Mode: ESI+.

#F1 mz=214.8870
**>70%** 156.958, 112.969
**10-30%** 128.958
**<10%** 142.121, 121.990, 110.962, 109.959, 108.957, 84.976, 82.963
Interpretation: Reads as inorganic or metal-containing ion. Confidence 0.65. RT 0.4 min.

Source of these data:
Source given for the study: cover crops
Preparation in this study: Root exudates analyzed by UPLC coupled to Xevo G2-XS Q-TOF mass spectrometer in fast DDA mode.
Study design: Root exudates of about 19 cover crop species were profiled by untapped LC-MS/MS in data-dependent acquisition mode. Each species has about three replicates, alongside pooled QC and blank samples. The design supports comparing exudate profiles between species.
Material: root exudate
Data set: CoverCrop RootExudates LCMS/MS DDA
MassIVE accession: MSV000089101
